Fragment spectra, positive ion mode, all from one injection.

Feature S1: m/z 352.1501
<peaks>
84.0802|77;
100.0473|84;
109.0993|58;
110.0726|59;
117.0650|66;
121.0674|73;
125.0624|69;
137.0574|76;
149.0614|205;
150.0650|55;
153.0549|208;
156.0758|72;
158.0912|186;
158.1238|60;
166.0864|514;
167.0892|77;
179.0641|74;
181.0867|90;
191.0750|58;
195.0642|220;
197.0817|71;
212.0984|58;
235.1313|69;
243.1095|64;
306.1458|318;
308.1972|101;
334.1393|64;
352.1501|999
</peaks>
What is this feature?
Losses from the precursor: H2O to 334.1393, CH2O2 to 306.1458. Low-mass fragments fit 84.0802 C5H10N+. RT = 78 s

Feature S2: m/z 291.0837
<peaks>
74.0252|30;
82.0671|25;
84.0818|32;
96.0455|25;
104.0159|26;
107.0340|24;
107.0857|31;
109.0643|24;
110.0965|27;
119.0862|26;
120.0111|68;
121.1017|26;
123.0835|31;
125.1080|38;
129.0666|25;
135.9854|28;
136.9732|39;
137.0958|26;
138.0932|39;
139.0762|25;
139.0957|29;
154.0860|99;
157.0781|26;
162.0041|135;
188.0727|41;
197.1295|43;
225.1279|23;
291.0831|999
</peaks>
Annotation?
Candidate ion formulas, none certain: C11H19N2O3S2+ (score 0.10, explains 86%); C9H13F2N6OS+ (score 0.08, explains 85%). Low-mass fragments fit 125.1080 C7H13N2+, 107.0857 C8H11+, 84.0818 C5H10N+. RT = 142 s

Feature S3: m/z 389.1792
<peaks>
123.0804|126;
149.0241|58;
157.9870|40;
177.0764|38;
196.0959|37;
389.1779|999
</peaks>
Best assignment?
Ion formula probably C19H25N4O5+. This scan alone may not settle the call. Confidence 0.71. RT = 171 s

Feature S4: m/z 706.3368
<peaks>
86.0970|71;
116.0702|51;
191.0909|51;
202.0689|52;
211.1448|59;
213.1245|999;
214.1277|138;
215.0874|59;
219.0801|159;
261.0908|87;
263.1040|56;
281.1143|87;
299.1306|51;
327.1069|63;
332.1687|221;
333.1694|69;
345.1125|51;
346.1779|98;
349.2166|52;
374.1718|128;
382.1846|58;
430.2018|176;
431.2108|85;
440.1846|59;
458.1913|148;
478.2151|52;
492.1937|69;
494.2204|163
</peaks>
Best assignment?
Low-mass fragments fit 116.0702 C5H10NO2+, 86.0970 C5H12N+. RT = 200 s

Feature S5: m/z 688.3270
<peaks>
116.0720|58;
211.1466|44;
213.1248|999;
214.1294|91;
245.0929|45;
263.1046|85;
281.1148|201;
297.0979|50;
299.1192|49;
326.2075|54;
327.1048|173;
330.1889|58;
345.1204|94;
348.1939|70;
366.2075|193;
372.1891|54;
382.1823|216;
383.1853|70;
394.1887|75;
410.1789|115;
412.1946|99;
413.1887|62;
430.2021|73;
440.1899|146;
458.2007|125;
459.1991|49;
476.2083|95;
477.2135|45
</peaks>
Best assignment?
Low-mass fragments fit 116.0720 C5H10NO2+. RT = 211 s

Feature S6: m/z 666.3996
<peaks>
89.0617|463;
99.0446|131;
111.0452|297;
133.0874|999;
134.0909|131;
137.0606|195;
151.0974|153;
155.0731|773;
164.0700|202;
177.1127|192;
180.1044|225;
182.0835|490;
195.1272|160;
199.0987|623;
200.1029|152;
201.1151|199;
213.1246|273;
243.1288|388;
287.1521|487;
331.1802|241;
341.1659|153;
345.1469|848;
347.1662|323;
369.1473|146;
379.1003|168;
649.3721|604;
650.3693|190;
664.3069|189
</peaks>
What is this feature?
Losses from the precursor: NH3 to 649.3721. Low-mass fragments fit 111.0452 C6H7O2+. RT = 223 s

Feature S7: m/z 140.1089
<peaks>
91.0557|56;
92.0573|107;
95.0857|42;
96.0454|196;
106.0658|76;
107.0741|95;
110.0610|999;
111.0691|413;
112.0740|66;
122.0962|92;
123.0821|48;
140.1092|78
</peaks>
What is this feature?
Low-mass fragments fit 110.0610 C6H8NO+, 96.0454 C5H6NO+. RT = 228 s

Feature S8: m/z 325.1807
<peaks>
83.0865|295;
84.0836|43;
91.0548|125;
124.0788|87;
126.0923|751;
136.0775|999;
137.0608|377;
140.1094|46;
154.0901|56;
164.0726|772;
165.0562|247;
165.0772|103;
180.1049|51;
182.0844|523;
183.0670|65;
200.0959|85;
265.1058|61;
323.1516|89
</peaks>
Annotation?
Low-mass fragments fit 126.0923 C7H12NO+, 83.0865 C6H11+. RT = 228 s

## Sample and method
Source: Homo sapiens
Mass spectrometer: maXis
Preparation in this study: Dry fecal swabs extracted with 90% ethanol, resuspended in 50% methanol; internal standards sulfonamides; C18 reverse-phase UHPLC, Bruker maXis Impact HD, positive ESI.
Sample metadata: method: C18 RP-UHPLC, positive ESI, Bruker maXis Impact HD; extract: 90% ethanol, resuspended in 50% methanol; material: feces (swab extract)
Dataset: feeding study
